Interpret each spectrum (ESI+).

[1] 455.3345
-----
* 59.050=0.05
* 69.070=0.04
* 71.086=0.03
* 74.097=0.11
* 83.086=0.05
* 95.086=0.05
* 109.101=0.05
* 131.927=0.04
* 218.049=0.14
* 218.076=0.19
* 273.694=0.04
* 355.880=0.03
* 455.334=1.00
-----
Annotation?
Fragments with one fitting formula: 109.101 C8H13+, 95.086 C7H11+, 83.086 C6H11+, 74.097 C4H12N+, 71.086 C5H11+, 69.070 C5H9+, 59.050 C3H7O+. No formula scored well. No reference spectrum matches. RT 376 s.

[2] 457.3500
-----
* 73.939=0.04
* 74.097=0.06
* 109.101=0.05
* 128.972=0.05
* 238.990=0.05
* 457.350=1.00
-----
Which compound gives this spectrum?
Best ion formula, uncertain: C24H50NaO6+. This ion alone may not settle the call. RT 373 s.

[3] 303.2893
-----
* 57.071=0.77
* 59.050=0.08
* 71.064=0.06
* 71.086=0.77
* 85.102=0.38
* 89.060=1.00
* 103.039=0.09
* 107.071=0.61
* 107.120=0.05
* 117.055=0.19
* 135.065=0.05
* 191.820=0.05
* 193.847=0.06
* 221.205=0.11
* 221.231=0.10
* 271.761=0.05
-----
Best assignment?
[M+H]+ of C18H38O3; a weak lead is 2-(2-tetradecoxyethoxy)ethanol, CCCCCCCCCCCCCCOCCOCCO or something close to it. Class: Organooxygen compounds. Estimated probability 0.56. RT 372 s.
Candidates for C18H38O3 [M+H]+, with the chance of each: 2-(2-tetradecoxyethoxy)ethanol, CCCCCCCCCCCCCCOCCOCCO: 0.56; other: 0.44
Peak assignments: 57.071 = C4H9+; 59.050 = C3H7O+; 71.086 = C5H11+; 85.102 = C6H13+; 107.071 = C4H11O3+

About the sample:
Listed for the study as a whole: Botrytis cinerea, Bacillus subtilis
Mass spectrometer: Q Exactive HF
Study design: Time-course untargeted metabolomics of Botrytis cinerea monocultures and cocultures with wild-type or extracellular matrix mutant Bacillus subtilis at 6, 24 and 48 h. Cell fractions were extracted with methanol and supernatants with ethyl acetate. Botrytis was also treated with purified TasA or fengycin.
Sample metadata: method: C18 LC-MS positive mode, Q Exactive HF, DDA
Data set: Botrytis-Bacillus - Interaction
Tags: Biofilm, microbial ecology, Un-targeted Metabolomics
